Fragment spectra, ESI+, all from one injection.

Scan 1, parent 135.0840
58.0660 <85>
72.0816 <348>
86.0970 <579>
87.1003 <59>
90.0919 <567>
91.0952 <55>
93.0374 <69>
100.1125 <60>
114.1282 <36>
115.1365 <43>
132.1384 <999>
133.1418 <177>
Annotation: Low-mass fragments fit 72.0816 C4H10N+. tR 14.4 min. Energy setting: 30.

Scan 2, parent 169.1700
68.0503 <32>
70.0659 <120> = C4H8N+
71.0864 <63> = C5H11+
72.0452 <175>
72.0815 <99> = C4H10N+
81.0706 <30>
83.0861 <282> = C6H11+
84.0814 <120> = C5H10N+
86.0971 <144> = C5H12N+
89.0715 <209>
100.1126 <78> = C6H14N+
110.0968 <325> = C7H12N+
111.0920 <633> = C6H11N2+
112.0760 <40>
112.0953 <45>
112.1125 <115> = C7H14N+
123.1170 <912> = C9H15+
124.1205 <90>
127.1233 <34>
128.1068 <60>
128.9543 <96>
141.1273 <999>
142.1306 <120>
167.1544 <148>
169.1700 <342> = C10H21N2+ (precursor)
Annotation: Ion formula probably C10H21N2+. (p = 0.56). tR 14.3 min. Energy setting: 30.

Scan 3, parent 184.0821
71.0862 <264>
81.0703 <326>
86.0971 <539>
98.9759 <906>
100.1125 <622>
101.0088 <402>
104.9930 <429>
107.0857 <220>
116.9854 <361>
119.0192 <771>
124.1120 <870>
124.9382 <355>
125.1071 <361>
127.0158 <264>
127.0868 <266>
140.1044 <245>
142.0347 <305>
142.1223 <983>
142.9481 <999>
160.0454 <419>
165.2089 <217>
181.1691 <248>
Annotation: Mass differences fit C3H6 to 142.0347. The spectrum may be mixed. tR 14.4 min. Energy setting: 30.

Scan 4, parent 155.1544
56.0503 <29> = C3H6N+
57.0708 <31> = C4H9+
58.0661 <195> = C3H8N+
70.0660 <150> = C4H8N+
71.0863 <192> = C5H11+
72.0452 <18>
72.0815 <138> = C4H10N+
73.0767 <41> = C3H9N2+
82.0658 <64> = C5H8N+
83.0862 <26> = C6H11+
84.0814 <62> = C5H10N+
86.0971 <110> = C5H12N+
96.0813 <440> = C6H10N+
97.0848 <33>
98.0970 <80> = C6H12N+
109.1016 <36> = C8H13+
113.1077 <30> = C6H13N2+
114.0919 <68>
116.1439 <19>
124.0999 <23>
127.1117 <30>
138.1277 <131> = C9H16N+
153.1386 <554>
155.1543 <999> = C9H19N2+ (precursor)
Annotation: Composition C9H19N2+; not identified further. (p = 0.98). tR 14.6 min. Energy setting: 30.

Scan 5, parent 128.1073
56.0504 <205> = C3H6N+
58.0660 <999> = C3H8N+
59.0694 <35>
70.0659 <266> = C4H8N+
72.0815 <59> = C4H10N+
84.0813 <39>
86.0971 <42> = C5H12N+
88.0763 <46> = C4H10NO+
88.1127 <692>
89.1160 <38>
99.0809 <81> = C6H11O+
110.0968 <55> = C7H12N+
125.1074 <49>
128.1072 <85> = C7H14NO+ (precursor)
Annotation: C7H14NO+; most likely C7H13NO as [M+H]+. No structure assigned. (p = 0.86) The spectrum may be mixed. tR 14.6 min. Energy setting: 30.

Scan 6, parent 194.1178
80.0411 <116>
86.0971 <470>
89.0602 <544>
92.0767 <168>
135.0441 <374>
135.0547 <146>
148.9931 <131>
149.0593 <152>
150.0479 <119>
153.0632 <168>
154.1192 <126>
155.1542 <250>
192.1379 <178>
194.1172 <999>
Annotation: Mass differences fit C2H7N to 149.0593, C3H9N to 135.0441. Low-mass fragments fit 89.0602 C4H9O2+, 86.0971 C5H12N+. tR 14.3 min. Energy setting: 30.

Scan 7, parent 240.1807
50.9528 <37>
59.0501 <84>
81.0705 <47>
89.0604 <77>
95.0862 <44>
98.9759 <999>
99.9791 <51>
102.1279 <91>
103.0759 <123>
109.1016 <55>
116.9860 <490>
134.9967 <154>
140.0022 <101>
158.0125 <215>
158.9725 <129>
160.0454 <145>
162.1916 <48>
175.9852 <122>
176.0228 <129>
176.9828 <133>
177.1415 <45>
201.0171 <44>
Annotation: Composition C10H26NO5+; not identified further. Much of the strong signal is not assigned to this ion. tR 14.5 min. Energy setting: 30.

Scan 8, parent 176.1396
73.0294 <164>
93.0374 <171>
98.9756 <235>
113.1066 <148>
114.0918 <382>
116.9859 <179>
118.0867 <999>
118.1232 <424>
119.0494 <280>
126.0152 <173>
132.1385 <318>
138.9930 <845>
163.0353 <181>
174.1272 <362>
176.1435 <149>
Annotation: Low-mass fragments fit 132.1385 C7H18NO+, 118.1232 C6H16NO+, 118.0867 C5H12NO2+, 114.0918 C6H12NO+. tR 14.6 min. Energy setting: 30.

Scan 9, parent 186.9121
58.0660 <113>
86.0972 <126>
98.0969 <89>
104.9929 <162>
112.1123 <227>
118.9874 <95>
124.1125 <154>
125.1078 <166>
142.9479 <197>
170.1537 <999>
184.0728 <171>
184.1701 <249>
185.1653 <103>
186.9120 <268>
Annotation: No annotation. The spectrum may be mixed. tR 14.3 min. Energy setting: 30.

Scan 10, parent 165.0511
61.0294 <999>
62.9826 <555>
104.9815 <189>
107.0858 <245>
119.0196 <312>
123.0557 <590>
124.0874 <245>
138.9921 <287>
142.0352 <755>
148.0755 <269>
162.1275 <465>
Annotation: Unknown. The spectrum may be mixed. tR 14.5 min. Energy setting: 30.

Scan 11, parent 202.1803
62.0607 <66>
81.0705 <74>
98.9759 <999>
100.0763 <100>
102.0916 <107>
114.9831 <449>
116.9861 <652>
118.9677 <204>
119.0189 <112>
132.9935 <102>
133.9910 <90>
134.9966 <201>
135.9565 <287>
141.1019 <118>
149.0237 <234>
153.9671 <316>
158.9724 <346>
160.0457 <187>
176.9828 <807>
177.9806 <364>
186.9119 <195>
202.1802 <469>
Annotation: Ion formula probably C11H24NO2+. This ion alone may not settle the call. Much of the strong signal is not assigned to this ion. The spectrum may be mixed. tR 14.6 min. Energy setting: 30.

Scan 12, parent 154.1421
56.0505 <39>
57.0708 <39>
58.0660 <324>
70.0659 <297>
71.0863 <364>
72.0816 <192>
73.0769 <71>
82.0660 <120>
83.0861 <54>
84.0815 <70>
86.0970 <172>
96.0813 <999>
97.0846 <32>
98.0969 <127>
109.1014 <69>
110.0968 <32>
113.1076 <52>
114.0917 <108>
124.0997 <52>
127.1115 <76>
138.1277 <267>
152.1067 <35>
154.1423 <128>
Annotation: Composition C9H17N2+; not identified further. The selected precursor is its M+1 isotope peak. (p = 0.92) The spectrum may be mixed. tR 14.3 min. Energy setting: 30.

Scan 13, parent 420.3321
57.0708 <166> = C4H9+
85.0351 <147>
85.0408 <184>
124.9661 <158>
171.1383 <999> = C10H19O2+
180.9020 <203>
221.1151 <184>
Annotation: Ion formula probably C22H46NO6+. (p = 0.73). tR 14.5 min. Energy setting: 30.
Structure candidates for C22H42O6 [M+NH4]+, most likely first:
14% Triethylene glycol bis(2-ethylhexanoate), CCCCC(CC)C(=O)OCCOCCOCCOC(=O)C(CC)CCCC
86% not listed

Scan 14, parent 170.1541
55.0551 <19>
56.0504 <19>
57.0707 <20>
59.0613 <21>
70.0659 <57> = C4H8N+
71.0863 <35> = C5H11+
72.0452 <117> = C3H6NO+
72.0816 <46> = C4H10N+
81.0706 <25> = C6H9+
83.0862 <214> = C6H11+
84.0814 <78> = C5H10N+
86.0971 <89> = C5H12N+
89.0716 <146>
100.1126 <58> = C6H14N+
110.0968 <191> = C7H12N+
111.0921 <395>
112.0759 <25> = C6H10NO+
112.0955 <40>
112.1125 <79> = C7H14N+
123.1171 <536> = C9H15+
124.1204 <80>
126.0915 <28> = C7H12NO+
127.1232 <23>
128.1072 <49> = C7H14NO+
128.9536 <58>
132.1382 <33> = C7H18NO+
141.1274 <599> = C9H17O+
142.1308 <75>
167.1544 <40>
170.1539 <999> = C10H20NO+ (precursor)
Annotation: C10H20NO+; most likely C10H19NO as [M+H]+. No structure assigned. (p = 0.81). tR 14.3 min. Energy setting: 30.

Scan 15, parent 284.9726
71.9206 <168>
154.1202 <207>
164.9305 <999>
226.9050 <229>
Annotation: Likely inorganic or metal-containing ion. (p = 0.65) The spectrum may be mixed. tR 14.3 min. Energy setting: 30.

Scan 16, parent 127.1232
56.0504 <168> = C3H6N+
58.0660 <834> = C3H8N+
59.0694 <30>
70.0659 <233> = C4H8N+
72.0816 <39> = C4H10N+
84.0815 <33>
86.0971 <43> = C5H12N+
88.1127 <546> = C5H14N+
99.0809 <71>
110.0969 <45> = C7H12N+
124.1123 <51>
125.0712 <31>
125.1075 <77>
127.1231 <999> = C7H15N2+ (precursor)
Annotation: C7H15N2+; most likely C7H14N2 as [M+H]+. No structure assigned. (p = 0.71). tR 14.5 min. Energy setting: 30.

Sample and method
Sample origin: Homo sapiens
Acquired on: Thermo Q Exactive Orbitrap
Run details: material: cultured cells; strain: K562; genotype: IFITM3 overexpression; group: K562 Oe-IFITM3; chromatography: Reversed phase; ACQUITY UPLC HSS T3 (150 x 2.1mm,1.8um)
Data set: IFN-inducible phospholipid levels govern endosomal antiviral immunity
